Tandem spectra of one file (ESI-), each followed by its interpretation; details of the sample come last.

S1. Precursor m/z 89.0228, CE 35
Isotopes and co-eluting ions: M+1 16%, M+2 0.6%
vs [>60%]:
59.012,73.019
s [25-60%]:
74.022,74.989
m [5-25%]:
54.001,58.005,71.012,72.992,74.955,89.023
Precursor loses H2O to 71.012, CH2O to 59.012. It comes off at 264 s.

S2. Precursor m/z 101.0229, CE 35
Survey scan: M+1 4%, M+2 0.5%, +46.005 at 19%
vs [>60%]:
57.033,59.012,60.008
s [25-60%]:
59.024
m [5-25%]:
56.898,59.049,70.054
Precursor loses C2H2O to 59.012, CO2 to 57.033. It comes off at 385 s.

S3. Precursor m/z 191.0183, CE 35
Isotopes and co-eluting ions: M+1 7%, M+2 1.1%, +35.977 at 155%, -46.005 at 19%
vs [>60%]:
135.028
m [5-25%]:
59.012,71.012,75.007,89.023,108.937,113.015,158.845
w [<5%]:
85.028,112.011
Tentative composition C6H7O7-. This scan alone may not settle the call. Much of the strong signal is not assigned to this ion. It comes off at 388 s.

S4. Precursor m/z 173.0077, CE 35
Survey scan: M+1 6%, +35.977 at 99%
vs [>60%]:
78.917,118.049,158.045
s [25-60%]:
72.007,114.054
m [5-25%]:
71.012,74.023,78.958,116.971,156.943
The ion is C6H5O6-. This scan alone may not settle the call. Much of the strong signal is not assigned to this ion. It comes off at 398 s.

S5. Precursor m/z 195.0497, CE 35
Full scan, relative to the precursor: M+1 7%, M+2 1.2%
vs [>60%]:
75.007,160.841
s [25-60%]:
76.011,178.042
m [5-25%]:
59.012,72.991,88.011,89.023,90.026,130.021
The ion is C6H11O7-. Much of the strong signal is not assigned to this ion. It comes off at 407 s.

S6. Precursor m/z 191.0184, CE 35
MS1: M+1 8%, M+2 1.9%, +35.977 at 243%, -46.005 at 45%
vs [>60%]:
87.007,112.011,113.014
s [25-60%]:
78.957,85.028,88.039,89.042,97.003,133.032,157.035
The ion is C6H7O7-. This scan alone may not settle the call. Much of the strong signal is not assigned to this ion. It comes off at 415 s.

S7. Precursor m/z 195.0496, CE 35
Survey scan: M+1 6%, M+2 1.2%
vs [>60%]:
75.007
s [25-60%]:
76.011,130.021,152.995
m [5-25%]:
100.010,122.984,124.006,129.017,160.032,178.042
The ion is C6H11O7-. Much of the strong signal is not assigned to this ion. It comes off at 439 s.

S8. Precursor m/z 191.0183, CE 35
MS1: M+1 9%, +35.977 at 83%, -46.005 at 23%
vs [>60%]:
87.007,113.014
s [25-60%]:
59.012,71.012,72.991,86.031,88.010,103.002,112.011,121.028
Tentative composition C6H7O7-. Much of the strong signal is not assigned to this ion. It comes off at 442 s.

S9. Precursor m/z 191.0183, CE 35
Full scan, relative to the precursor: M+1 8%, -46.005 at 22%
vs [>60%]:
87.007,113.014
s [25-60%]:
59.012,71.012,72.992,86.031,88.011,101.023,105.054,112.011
Tentative composition C6H7O7-. Much of the strong signal is not assigned to this ion. It comes off at 467 s.

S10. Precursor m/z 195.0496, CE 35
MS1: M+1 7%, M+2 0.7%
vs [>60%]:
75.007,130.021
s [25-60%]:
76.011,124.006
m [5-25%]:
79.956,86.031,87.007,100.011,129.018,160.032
The ion is C6H11O7-. Much of the strong signal is not assigned to this ion. It comes off at 467 s.

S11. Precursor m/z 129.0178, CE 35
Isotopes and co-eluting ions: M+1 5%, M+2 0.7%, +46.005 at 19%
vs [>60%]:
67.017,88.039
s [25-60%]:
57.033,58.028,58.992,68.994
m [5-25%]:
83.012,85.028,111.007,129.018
Precursor loses H2O to 111.007, CO2 to 85.028, CH2O2 to 83.012. It comes off at 485 s.

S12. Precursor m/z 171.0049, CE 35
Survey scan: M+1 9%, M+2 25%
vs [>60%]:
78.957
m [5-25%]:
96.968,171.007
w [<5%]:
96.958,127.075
Ion C3H8O6P-, likely [M-H]- of C3H9O6P; structure open. Much of the strong signal is not assigned to this ion. It comes off at 488 s.

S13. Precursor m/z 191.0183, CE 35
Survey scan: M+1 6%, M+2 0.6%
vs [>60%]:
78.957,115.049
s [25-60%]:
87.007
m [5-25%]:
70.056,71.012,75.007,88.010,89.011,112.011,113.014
The ion is C6H7O7-. This scan alone may not settle the call. Much of the strong signal is not assigned to this ion. It comes off at 510 s.

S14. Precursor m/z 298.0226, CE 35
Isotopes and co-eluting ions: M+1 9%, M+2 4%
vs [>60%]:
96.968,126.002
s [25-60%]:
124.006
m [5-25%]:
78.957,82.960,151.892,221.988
Likely inorganic or metal-containing ion. This scan alone may not settle the call. Confidence 0.78. It comes off at 513 s.

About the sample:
Organism or sample type: Mus musculus
Acquired on: Thermo Q Exactive Orbitrap
Time: embryonic day 12
Genotype: wild type dam
Treatment: 13C-glucose infusion of dam for 3 hours
Material: fetal brain
Health: normal pregnancy (euglycemic)
Study: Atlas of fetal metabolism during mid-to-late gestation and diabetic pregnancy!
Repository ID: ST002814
